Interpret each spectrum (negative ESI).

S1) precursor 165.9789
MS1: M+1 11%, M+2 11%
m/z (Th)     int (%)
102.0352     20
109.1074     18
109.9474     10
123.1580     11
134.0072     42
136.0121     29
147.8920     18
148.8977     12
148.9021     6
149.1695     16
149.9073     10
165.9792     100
Best ion formula, uncertain: C7H4NS2-. A better scan would help confirm this. It comes off at 332 s. Collision energy 15.

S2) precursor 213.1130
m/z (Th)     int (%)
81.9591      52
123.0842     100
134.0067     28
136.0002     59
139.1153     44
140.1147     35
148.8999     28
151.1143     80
Composition C11H17O4-; not identified further. A better scan would help confirm this. Much of the strong signal is not assigned to this ion. The spectrum may be mixed. It comes off at 342 s. Collision energy 15.

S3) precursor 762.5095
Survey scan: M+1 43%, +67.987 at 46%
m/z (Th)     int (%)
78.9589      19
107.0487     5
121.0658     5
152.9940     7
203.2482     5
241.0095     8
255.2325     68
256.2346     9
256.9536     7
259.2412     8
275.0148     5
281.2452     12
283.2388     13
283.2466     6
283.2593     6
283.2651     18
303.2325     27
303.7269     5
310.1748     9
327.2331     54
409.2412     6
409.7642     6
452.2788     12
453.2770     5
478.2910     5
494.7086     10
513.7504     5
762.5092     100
Probably PE 38:6, C43H74NO8P, as [M-H]-. Estimated probability 0.84. It comes off at 354 s. Collision energy 15.
Assigned peaks: 762.5092 precursor; 453.2770 C25H42O5P-; 452.2788 C21H43NO7P-; 327.2331 C22H31O2-; 303.2325 C20H31O2-; 283.2651 C18H35O2-; 255.2325 C16H31O2-; 121.0658 C8H9O-; 78.9589 O3P-

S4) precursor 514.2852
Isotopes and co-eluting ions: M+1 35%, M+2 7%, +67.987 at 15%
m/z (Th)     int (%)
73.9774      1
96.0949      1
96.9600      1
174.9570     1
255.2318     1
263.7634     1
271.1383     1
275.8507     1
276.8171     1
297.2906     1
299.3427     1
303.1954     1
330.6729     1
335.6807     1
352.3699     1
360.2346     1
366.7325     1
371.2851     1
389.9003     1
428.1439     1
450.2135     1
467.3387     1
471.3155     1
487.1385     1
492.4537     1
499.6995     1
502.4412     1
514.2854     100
Composition C26H44NO7S-; not identified further. A better scan would help confirm this. It comes off at 363 s. Collision energy 15.

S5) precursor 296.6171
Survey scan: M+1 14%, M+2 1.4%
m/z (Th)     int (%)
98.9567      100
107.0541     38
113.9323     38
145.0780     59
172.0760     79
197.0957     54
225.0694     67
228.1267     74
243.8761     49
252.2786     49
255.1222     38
Reads as multiply charged ion. Another ion of the same compound would help confirm this. Estimated probability 0.90. It comes off at 387 s. Collision energy 15.

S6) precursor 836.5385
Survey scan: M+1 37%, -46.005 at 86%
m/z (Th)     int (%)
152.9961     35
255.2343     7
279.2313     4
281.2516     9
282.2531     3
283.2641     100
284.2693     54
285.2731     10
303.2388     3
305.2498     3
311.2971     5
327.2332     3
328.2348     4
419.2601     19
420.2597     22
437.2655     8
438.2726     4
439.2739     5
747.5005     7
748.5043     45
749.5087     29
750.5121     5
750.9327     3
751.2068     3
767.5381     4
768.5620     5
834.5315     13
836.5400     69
Composition C46H77NO10P-; not identified further. Likely class: Glycerophospholipids. The selected precursor is its M+2 isotope peak. Estimated probability 0.96. It comes off at 477 s. Collision energy 15.

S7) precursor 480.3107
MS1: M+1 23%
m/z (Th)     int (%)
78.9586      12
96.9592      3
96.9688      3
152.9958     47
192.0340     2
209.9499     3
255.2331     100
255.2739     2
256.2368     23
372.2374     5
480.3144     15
Likely formula C23H48NO7P ([M-H]-, ion C23H47NO7P-). Likely class: Glycerophospholipids. Estimated probability 0.79. It comes off at 514 s. Collision energy 15.
Assigned peaks: 480.3144 precursor; 255.2331 C16H31O2-; 152.9958 C3H6O5P-; 78.9586 O3P-
Chance of each structure for C23H48NO7P [M-H]-: CCCCCCCCCCCCCCCC(=O)OCC(O)COP(=O)(O)OCCN(C)C (0.26); CCCCCCCCCCCCCCCC(=O)OC(COCC)COP(=O)(O)OCCN (0.05); other (0.69)

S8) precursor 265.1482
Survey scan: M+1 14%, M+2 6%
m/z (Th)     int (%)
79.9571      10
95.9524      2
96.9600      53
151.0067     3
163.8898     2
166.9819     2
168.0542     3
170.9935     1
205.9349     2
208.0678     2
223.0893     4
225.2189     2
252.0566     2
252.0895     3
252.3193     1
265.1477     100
Best ion formula, uncertain: C12H25O4S-. Likely class: Organic sulfuric acids and derivatives. A better scan would help confirm this. Estimated probability 0.69. It comes off at 527 s. Collision energy 15.
Assigned peaks: 265.1477 precursor; 151.0067 C4H7O4S-; 96.9600 HO4S-
Chance of each structure for C12H26O4S [M-H]-: Dodecyl sulfate, CCCCCCCCCCCCOS(=O)(=O)O (0.14); other (0.86)

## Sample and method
Mass spectrometer: Waters SYNAPT G2-S
